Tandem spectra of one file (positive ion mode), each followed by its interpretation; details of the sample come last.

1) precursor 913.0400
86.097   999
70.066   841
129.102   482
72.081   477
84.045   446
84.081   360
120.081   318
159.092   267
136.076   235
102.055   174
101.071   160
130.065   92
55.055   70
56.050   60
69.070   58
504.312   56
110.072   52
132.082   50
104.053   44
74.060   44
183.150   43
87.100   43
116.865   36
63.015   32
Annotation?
Low-mass fragments fit 159.092 C10H11N2+, 136.076 C8H10NO+, 130.065 C9H8N+, 120.081 C8H10N+, 110.072 C5H8N3+, 102.055 C4H8NO2+, 101.071 C4H9N2O+, 86.097 C5H12N+, 84.081 C5H10N+, 84.045 C4H6NO+, 72.081 C4H10N+, 70.066 C4H8N+, 69.070 C5H9+, 56.050 C3H6N+, 55.055 C4H7+. Often a marker: 159.092 (tryptophan immonium), 136.076 (tyrosine immonium), 120.081 (phenylalanine immonium); isomers are possible. Observed at 5.1 min.

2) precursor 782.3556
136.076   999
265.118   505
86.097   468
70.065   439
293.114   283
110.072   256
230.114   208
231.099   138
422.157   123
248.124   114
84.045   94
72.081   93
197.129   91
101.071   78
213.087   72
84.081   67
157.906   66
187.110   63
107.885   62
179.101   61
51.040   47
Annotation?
Ion formula probably C34H52N7O14+. Observed at 2.3 min.
Assigned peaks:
- 293.114 C14H17N2O5+
- 265.118 C13H17N2O4+
- 248.124 C9H18N3O5+
- 213.087 C9H13N2O4+
- 197.129 C10H17N2O2+
- 136.076 C8H10NO+
- 110.072 C5H8N3+
- 101.071 C4H9N2O+
- 86.097 C5H12N+
- 84.081 C5H10N+
- 84.045 C4H6NO+
- 72.081 C4H10N+
- 70.065 C4H8N+

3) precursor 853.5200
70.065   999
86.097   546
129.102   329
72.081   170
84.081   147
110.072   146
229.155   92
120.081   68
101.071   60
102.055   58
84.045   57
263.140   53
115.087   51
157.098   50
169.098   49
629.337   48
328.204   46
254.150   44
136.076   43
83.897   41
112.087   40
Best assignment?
Low-mass fragments fit 120.081 C8H10N+, 115.087 C5H11N2O+, 110.072 C5H8N3+, 102.055 C4H8NO2+, 101.071 C4H9N2O+, 86.097 C5H12N+, 84.081 C5H10N+, 84.045 C4H6NO+, 72.081 C4H10N+, 70.065 C4H8N+. Often a marker: 86.097 (leucine or isoleucine immonium), 70.065 (proline immonium); isomers are possible. Observed at 2.9 min.

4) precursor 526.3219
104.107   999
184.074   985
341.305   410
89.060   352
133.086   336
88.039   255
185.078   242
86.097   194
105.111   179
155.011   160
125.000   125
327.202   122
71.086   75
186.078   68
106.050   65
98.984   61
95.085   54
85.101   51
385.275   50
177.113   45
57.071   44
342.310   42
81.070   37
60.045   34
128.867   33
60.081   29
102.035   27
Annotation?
Low-mass fragments fit 133.086 C6H13O3+, 106.050 C3H8NO3+, 104.107 C5H14NO+, 95.085 C7H11+, 89.060 C4H9O2+, 88.039 C3H6NO2+, 86.097 C5H12N+, 85.101 C6H13+, 71.086 C5H11+. Often a marker: 133.086 (polyethylene glycol unit), 104.107 (choline), 89.060 (polyethylene glycol unit); isomers are possible. Observed at 7.4 min.

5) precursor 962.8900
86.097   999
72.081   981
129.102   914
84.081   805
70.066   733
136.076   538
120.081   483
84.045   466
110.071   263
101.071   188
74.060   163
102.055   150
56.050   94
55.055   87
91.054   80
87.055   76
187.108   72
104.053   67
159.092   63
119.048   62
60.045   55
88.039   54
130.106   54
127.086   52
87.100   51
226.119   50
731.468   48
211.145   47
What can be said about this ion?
Low-mass fragments fit 159.092 C10H11N2+, 136.076 C8H10NO+, 120.081 C8H10N+, 110.071 C5H8N3+, 102.055 C4H8NO2+, 101.071 C4H9N2O+, 91.054 C7H7+, 88.039 C3H6NO2+, 87.055 C3H7N2O+, 86.097 C5H12N+, 84.081 C5H10N+, 84.045 C4H6NO+, 74.060 C3H8NO+, 72.081 C4H10N+, 70.066 C4H8N+, 60.045 C2H6NO+, 56.050 C3H6N+, 55.055 C4H7+. Often a marker: 136.076 (tyrosine immonium), 120.081 (phenylalanine immonium), 110.071 (histidine immonium); isomers are possible. Observed at 4.7 min.

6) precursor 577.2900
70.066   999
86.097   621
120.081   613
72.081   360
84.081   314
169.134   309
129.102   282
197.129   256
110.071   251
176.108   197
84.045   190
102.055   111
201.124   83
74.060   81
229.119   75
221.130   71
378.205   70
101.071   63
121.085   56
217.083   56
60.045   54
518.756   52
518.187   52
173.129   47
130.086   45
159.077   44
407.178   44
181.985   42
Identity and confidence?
Low-mass fragments fit 169.134 C9H17N2O+, 120.081 C8H10N+, 110.071 C5H8N3+, 102.055 C4H8NO2+, 101.071 C4H9N2O+, 86.097 C5H12N+, 84.081 C5H10N+, 84.045 C4H6NO+, 74.060 C3H8NO+, 72.081 C4H10N+, 70.066 C4H8N+, 60.045 C2H6NO+. Often a marker: 120.081 (phenylalanine immonium), 110.071 (histidine immonium), 86.097 (leucine or isoleucine immonium); isomers are possible. Observed at 2.1 min.

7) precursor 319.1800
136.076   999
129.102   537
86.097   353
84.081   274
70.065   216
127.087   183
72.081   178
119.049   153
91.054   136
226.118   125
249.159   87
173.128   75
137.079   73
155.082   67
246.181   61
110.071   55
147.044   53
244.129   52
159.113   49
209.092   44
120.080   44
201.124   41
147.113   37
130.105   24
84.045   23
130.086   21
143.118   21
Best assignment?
Low-mass fragments fit 155.082 C7H11N2O2+, 136.076 C8H10NO+, 127.087 C6H11N2O+, 110.071 C5H8N3+, 91.054 C7H7+, 86.097 C5H12N+, 84.081 C5H10N+, 72.081 C4H10N+, 70.065 C4H8N+. Often a marker: 136.076 (tyrosine immonium), 86.097 (leucine or isoleucine immonium), 84.081 (lysine or pipecolate immonium); isomers are possible. Formula candidates: C21H23N2O+ (score 0.43, explains 64%); C13H27N4O3S+ (score 0.29, explains 91%). Observed at 2.0 min.

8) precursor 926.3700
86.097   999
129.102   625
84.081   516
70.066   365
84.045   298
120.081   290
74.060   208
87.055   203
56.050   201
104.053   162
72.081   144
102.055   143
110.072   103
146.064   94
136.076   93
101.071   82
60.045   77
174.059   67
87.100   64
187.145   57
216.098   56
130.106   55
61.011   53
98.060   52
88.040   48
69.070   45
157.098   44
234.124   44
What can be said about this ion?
Low-mass fragments fit 136.076 C8H10NO+, 120.081 C8H10N+, 110.072 C5H8N3+, 102.055 C4H8NO2+, 101.071 C4H9N2O+, 98.060 C5H8NO+, 87.055 C3H7N2O+, 86.097 C5H12N+, 84.081 C5H10N+, 84.045 C4H6NO+, 74.060 C3H8NO+, 72.081 C4H10N+, 70.066 C4H8N+, 60.045 C2H6NO+, 56.050 C3H6N+. Often a marker: 120.081 (phenylalanine immonium), 86.097 (leucine or isoleucine immonium), 84.081 (lysine or pipecolate immonium); isomers are possible. Observed at 4.3 min.

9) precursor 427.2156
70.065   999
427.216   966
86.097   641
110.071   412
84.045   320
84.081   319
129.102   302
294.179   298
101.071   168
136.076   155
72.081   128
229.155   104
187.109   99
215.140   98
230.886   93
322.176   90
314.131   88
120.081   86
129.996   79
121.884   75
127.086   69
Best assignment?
Ion formula probably C17H32N4NaO7+. This ion alone may not settle the call. Observed at 0.7 min.
Assigned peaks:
- 427.216 precursor
- 322.176 C16H24N3O4+
- 294.179 C13H25N3NaO3+
- 229.155 C11H21N2O3+
- 215.140 C10H19N2O3+
- 136.076 C8H10NO+
- 127.086 C6H11N2O+
- 120.081 C8H10N+
- 110.071 C5H8N3+
- 101.071 C4H9N2O+
- 86.097 C5H12N+
- 84.081 C5H10N+
- 84.045 C4H6NO+
- 72.081 C4H10N+
- 70.065 C4H8N+

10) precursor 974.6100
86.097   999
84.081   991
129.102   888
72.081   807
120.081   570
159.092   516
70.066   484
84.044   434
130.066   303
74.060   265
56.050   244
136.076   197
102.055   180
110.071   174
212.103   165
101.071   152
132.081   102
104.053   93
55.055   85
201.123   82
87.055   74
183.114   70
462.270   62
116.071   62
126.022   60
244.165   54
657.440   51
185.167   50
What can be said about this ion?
Low-mass fragments fit 159.092 C10H11N2+, 136.076 C8H10NO+, 132.081 C9H10N+, 130.066 C9H8N+, 120.081 C8H10N+, 116.071 C5H10NO2+, 110.071 C5H8N3+, 102.055 C4H8NO2+, 101.071 C4H9N2O+, 87.055 C3H7N2O+, 86.097 C5H12N+, 84.081 C5H10N+, 84.044 C4H6NO+, 74.060 C3H8NO+, 72.081 C4H10N+, 70.066 C4H8N+, 56.050 C3H6N+, 55.055 C4H7+. Often a marker: 159.092 (tryptophan immonium), 136.076 (tyrosine immonium), 130.066 (indole methylene); isomers are possible. Observed at 4.0 min.

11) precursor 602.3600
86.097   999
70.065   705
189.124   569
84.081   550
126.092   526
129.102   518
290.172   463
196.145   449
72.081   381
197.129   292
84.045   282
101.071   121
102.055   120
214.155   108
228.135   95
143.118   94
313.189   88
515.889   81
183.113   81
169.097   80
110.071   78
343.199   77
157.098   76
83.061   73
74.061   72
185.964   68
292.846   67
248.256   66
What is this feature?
Low-mass fragments fit 157.098 C7H13N2O2+, 143.118 C7H15N2O+, 126.092 C7H12NO+, 110.071 C5H8N3+, 102.055 C4H8NO2+, 101.071 C4H9N2O+, 86.097 C5H12N+, 84.081 C5H10N+, 84.045 C4H6NO+, 83.061 C4H7N2+, 74.061 C3H8NO+, 72.081 C4H10N+, 70.065 C4H8N+. Often a marker: 86.097 (leucine or isoleucine immonium), 84.081 (lysine or pipecolate immonium), 84.045 (glutamate or glutamine fragment); isomers are possible. Observed at 0.6 min.

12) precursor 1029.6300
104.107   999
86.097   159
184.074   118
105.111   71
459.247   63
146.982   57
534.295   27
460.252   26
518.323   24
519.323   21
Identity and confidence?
Low-mass fragments fit 104.107 C5H14NO+, 86.097 C5H12N+. Often a marker: 104.107 (choline); isomers are possible. Observed at 6.2 min.

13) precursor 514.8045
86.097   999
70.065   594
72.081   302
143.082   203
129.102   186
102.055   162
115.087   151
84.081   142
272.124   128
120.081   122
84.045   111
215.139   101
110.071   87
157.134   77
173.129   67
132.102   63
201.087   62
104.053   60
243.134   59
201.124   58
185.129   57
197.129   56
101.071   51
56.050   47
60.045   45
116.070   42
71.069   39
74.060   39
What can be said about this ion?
Low-mass fragments fit 173.129 C8H17N2O2+, 157.134 C8H17N2O+, 143.082 C6H11N2O2+, 132.102 C6H14NO2+, 120.081 C8H10N+, 115.087 C5H11N2O+, 110.071 C5H8N3+, 102.055 C4H8NO2+, 101.071 C4H9N2O+, 86.097 C5H12N+, 84.081 C5H10N+, 84.045 C4H6NO+, 72.081 C4H10N+, 70.065 C4H8N+. Often a marker: 86.097 (leucine or isoleucine immonium), 70.065 (proline immonium); isomers are possible. Observed at 2.8 min.

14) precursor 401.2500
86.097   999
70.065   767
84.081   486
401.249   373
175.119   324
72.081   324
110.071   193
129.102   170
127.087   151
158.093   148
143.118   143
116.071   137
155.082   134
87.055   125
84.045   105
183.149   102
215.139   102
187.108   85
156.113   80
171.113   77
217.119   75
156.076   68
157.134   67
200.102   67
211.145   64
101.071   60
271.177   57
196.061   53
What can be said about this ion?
Ion formula probably C17H33N6O5+. Observed at 0.5 min.
Assigned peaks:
- 401.249 precursor
- 271.177 C12H23N4O3+
- 217.119 C9H17N2O4+
- 215.139 C10H19N2O3+
- 211.145 C11H19N2O2+
- 196.061 C9H10NO4+
- 187.108 C8H15N2O3+
- 183.149 C10H19N2O+
- 175.119 C6H15N4O2+
- 171.113 C8H15N2O2+
- 158.093 C6H12N3O2+
- 157.134 C8H17N2O+
- 156.113 C7H14N3O+
- 156.076 C6H10N3O2+
- 155.082 C7H11N2O2+
- 143.118 C7H15N2O+
- 127.087 C6H11N2O+
- 116.071 C5H10NO2+
- 110.071 C5H8N3+
- 101.071 C4H9N2O+
- 87.055 C3H7N2O+
- 86.097 C5H12N+
- 84.081 C5H10N+
- 84.045 C4H6NO+
- 72.081 C4H10N+
- 70.065 C4H8N+

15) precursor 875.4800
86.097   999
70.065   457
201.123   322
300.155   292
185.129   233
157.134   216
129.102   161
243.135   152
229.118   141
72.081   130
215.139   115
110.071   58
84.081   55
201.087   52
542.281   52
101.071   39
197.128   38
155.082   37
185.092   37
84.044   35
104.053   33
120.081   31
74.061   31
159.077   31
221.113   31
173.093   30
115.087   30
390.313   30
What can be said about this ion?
Low-mass fragments fit 157.134 C8H17N2O+, 110.071 C5H8N3+, 86.097 C5H12N+, 84.081 C5H10N+, 72.081 C4H10N+, 70.065 C4H8N+. Often a marker: 86.097 (leucine or isoleucine immonium), 70.065 (proline immonium); isomers are possible. Observed at 3.2 min.

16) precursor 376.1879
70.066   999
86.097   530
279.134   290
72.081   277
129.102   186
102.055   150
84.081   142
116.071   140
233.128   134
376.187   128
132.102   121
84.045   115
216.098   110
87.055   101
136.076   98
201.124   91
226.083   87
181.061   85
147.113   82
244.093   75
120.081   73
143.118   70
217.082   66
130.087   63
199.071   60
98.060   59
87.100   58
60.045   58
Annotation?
Low-mass fragments fit 147.113 C6H15N2O2+, 143.118 C7H15N2O+, 136.076 C8H10NO+, 132.102 C6H14NO2+, 130.087 C6H12NO2+, 120.081 C8H10N+, 116.071 C5H10NO2+, 102.055 C4H8NO2+, 98.060 C5H8NO+, 87.055 C3H7N2O+, 86.097 C5H12N+, 84.081 C5H10N+, 84.045 C4H6NO+, 72.081 C4H10N+, 70.066 C4H8N+, 60.045 C2H6NO+. Often a marker: 86.097 (leucine or isoleucine immonium), 70.066 (proline immonium); isomers are possible. Formula candidates: C19H26N3O5+ (score 0.10, explains 100%). Observed at 0.5 min.

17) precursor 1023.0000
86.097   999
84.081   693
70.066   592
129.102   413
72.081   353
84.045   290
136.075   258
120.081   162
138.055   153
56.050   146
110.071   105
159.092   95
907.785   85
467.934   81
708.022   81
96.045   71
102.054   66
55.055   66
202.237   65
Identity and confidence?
Low-mass fragments fit 159.092 C10H11N2+, 138.055 C7H8NO2+, 120.081 C8H10N+, 110.071 C5H8N3+, 96.045 C5H6NO+, 86.097 C5H12N+, 84.081 C5H10N+, 84.045 C4H6NO+, 72.081 C4H10N+, 70.066 C4H8N+, 56.050 C3H6N+, 55.055 C4H7+. Often a marker: 120.081 (phenylalanine immonium), 86.097 (leucine or isoleucine immonium), 84.081 (lysine or pipecolate immonium); isomers are possible. Observed at 5.1 min.

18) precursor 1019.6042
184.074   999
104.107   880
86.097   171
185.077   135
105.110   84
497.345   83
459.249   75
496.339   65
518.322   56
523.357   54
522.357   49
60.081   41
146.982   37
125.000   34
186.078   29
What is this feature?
Low-mass fragments fit 104.107 C5H14NO+, 86.097 C5H12N+. Often a marker: 104.107 (choline); isomers are possible. Observed at 6.3 min.

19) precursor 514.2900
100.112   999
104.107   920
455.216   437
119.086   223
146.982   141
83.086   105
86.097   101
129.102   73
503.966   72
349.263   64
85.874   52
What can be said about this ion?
Tentatively the lipid LPC 16:2 (C24H46NO7P, [M+Na]+). A better scan would help confirm this. Observed at 5.4 min.
Assigned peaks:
- 455.216 C21H37NaO7P+ (loss of C3H9N)
- 146.982 C2H5NaO4P+
- 119.086 C9H11+
- 104.107 C5H14NO+
- 100.112 C6H14N+
- 86.097 C5H12N+
- 83.086 C6H11+

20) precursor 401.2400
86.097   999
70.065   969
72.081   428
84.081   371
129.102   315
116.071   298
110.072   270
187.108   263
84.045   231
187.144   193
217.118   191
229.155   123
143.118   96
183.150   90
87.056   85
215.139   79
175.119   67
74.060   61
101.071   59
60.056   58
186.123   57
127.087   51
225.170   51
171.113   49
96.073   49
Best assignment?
Ion C18H33N4O6+, likely [M+H]+ of C18H32N4O6; structure open. Observed at 1.0 min.
Assigned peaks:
- 229.155 C11H21N2O3+
- 217.118 C9H17N2O4+
- 215.139 C10H19N2O3+
- 187.144 C9H19N2O2+
- 187.108 C8H15N2O3+
- 183.150 C10H19N2O+
- 175.119 C6H15N4O2+
- 171.113 C8H15N2O2+
- 143.118 C7H15N2O+
- 127.087 C6H11N2O+
- 116.071 C5H10NO2+
- 110.072 C5H8N3+
- 101.071 C4H9N2O+
- 87.056 C3H7N2O+
- 86.097 C5H12N+
- 84.081 C5H10N+
- 84.045 C4H6NO+
- 74.060 C3H8NO+
- 72.081 C4H10N+
- 70.065 C4H8N+

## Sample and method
Sample origin: Mus musculus
MS platform: Q Exactive
Extract: methanol-water (1:1)
Method: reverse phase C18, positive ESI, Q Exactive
Dataset: ABX 3D Mouse Plates 1-16
Keywords: 3DMouse
MassIVE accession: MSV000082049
